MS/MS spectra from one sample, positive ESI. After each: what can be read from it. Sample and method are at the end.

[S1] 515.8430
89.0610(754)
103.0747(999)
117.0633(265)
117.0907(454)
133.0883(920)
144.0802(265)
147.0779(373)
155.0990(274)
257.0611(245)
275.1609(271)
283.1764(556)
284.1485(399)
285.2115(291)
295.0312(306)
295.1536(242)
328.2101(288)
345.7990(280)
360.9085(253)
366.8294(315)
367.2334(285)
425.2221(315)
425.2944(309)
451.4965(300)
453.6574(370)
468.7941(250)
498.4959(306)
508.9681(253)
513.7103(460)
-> Small ions: 89.0610 C4H9O2+. Commonly read as 89.0610 (polyethylene glycol unit), though other structures fit. No formula scored well. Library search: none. Eluted at 4.3 min.

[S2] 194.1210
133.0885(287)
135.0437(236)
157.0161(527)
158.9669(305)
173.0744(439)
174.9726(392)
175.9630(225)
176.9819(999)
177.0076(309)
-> Likely inorganic or metal-containing ion. A better scan would help confirm this. Eluted at 4.4 min.

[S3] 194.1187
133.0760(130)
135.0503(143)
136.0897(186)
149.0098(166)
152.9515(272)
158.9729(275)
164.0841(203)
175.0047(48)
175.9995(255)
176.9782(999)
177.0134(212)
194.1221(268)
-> Best ion formula, uncertain: C11H16NO2+. A better scan would help confirm this. Much of the strong signal is not assigned to this ion. Eluted at 4.4 min.

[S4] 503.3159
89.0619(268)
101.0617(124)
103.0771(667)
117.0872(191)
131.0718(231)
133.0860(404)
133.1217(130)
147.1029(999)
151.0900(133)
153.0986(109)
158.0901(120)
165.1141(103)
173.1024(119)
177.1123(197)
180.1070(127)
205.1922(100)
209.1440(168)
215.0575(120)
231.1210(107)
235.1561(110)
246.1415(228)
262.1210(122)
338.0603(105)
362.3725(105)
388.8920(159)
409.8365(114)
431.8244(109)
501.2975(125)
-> Small ions: 133.1217 C7H17O2+, 103.0771 C5H11O2+, 101.0617 C5H9O2+. No formula scored well. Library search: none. Eluted at 4.5 min.

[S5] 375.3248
226.2136(47)
270.2438(999) C16H32NO2+ (loss of C4H11NO2)
271.2455(220)
272.2469(21)
375.3210(842) C20H43N2O4+ (precursor)
-> Likely CCCCCCCCCCCC(=O)N(CCO)CCN(CCO)CCO or a close isomer (C20H42N2O4, [M+H]+). Eluted at 4.5 min.
Structure candidates for C20H42N2O4 [M+H]+, most likely first: CCCCCCCCCCCC(=O)N(CCO)CCN(CCO)CCO, p=0.79; not listed, p=0.21

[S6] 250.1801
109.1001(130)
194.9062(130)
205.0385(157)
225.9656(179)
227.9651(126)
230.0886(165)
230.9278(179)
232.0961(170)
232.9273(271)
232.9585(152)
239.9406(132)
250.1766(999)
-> Best ion formula, uncertain: C13H25NNaO2+. Another ion of the same compound would help confirm this. Much of the strong signal is not assigned to this ion. Eluted at 4.5 min.

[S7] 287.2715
88.0727(45)
107.0715(25)
197.9672(29)
220.9327(27)
226.2176(999) C14H28NO+ (loss of C2H7NO)
227.2224(82)
231.0834(33)
240.8967(28)
240.9181(23)
250.1811(23)
267.9419(32)
269.1801(33)
269.7929(23)
270.2125(29)
270.2463(56)
270.9232(36)
271.1153(43)
272.1221(34)
287.2680(667) C16H35N2O2+ (precursor)
-> Likely formula C16H34N2O2 ([M+H]+, ion C16H35N2O2+). A better scan would help confirm this. Eluted at 4.5 min.
Structure candidates for C16H34N2O2 [M+H]+, most likely first: N-[2-(2-hydroxyethylamino)ethyl]dodecanamide, CCCCCCCCCCCC(=O)NCCNCCO, p=0.32; not listed, p=0.68

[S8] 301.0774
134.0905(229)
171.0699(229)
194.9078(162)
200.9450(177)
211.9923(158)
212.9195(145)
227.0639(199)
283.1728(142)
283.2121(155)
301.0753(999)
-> Best ion formula, uncertain: C18H15NaOP+. Another ion of the same compound would help confirm this. Eluted at 4.5 min.

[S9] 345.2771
226.2178(999) C14H28NO+ (loss of C4H9NO3)
227.2214(181)
299.2687(20)
345.2750(837) C18H37N2O4+ (precursor)
-> Likely CCCCCCCCCCCC(=O)NCCN(CCO)CC(=O)O or a close isomer (C18H36N2O4, [M+H]+). Eluted at 4.5 min.
Structure candidates for C18H36N2O4 [M+H]+, most likely first: CCCCCCCCCCCC(=O)NCCN(CCO)CC(=O)O, p=0.70; not listed, p=0.30

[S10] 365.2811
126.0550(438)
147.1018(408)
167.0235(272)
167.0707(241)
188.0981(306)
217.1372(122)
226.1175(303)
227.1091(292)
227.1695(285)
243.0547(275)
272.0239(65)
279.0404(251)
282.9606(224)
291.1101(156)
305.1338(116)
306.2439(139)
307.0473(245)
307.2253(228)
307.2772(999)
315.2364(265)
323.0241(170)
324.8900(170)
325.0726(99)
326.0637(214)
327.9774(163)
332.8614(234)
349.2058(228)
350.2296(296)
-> Best ion formula, uncertain: C19H38N2NaO3+. A better scan would help confirm this. Eluted at 4.6 min.

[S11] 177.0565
140.9606(132)
149.0238(999) C8H5O3+ (loss of C2H4)
149.1811(33)
153.0975(64)
158.9749(89)
159.9676(110)
167.0407(53)
169.0372(57)
177.0577(90)
-> Ion formula C10H9O3+; adduct and structure open. A better scan would help confirm this. Eluted at 4.7 min.
Structure candidates for C10H10O4 [M+H-H2O]+, most likely first: Monoethyl phthalate, CCOC(=O)c1ccccc1C(=O)O, p=0.32; not listed, p=0.68

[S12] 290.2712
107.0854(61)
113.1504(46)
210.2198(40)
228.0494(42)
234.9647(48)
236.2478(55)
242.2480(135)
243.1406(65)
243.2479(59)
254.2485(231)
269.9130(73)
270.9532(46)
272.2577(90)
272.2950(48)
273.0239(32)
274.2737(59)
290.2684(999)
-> Ion formula C16H36NO3+; adduct and structure open. A better scan would help confirm this. Eluted at 4.7 min.

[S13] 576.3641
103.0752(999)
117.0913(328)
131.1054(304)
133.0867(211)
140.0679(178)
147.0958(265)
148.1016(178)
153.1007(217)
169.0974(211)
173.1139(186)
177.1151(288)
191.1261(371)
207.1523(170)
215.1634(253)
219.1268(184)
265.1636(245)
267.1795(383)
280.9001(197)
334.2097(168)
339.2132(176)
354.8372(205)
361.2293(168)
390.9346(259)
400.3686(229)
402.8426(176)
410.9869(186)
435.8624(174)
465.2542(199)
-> Best ion formula, uncertain: C25H54NO13+. A better scan would help confirm this. Eluted at 4.7 min.

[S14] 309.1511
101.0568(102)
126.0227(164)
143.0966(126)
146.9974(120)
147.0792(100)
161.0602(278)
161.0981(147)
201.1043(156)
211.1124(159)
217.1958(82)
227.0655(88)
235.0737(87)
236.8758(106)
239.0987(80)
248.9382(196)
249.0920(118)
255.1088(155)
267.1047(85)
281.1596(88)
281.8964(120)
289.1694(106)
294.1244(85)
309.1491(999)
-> Best ion formula, uncertain: C20H21O3+. A better scan would help confirm this. Eluted at 4.8 min.

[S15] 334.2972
133.0977(64)
151.0963(72) C6H15O4+ (loss of C12H25N)
218.8710(87)
240.2322(64) C15H30NO+ (loss of C3H10O3)
254.8821(73)
298.2715(139) C18H36NO2+ (loss of 2 H2O)
316.2583(61)
316.2850(282) C18H38NO3+ (loss of H2O)
316.9235(71)
317.2132(111)
317.9671(90)
332.0257(85)
334.2943(999) C18H40NO4+ (precursor)
-> Best ion formula, uncertain: C18H40NO4+. A better scan would help confirm this. Eluted at 4.8 min.

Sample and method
Source: Homo sapiens
Instrument: maXis
Preparation in this study: Skin swabbed with moist swab (50% ethanol), extracted in ethanol-water 1:1, internal standards sulfadimethoxine and sulfachloropyridazine; reverse phase C18, ESI positive, maXis QTOF.
Method: C18 reverse phase, ESI positive, maXis
Material: facial skin swab
Clinical group: healthy
Extract: ethanol-water 1:1
Study: Shiseido skin samples
Tags: skin, beauty products
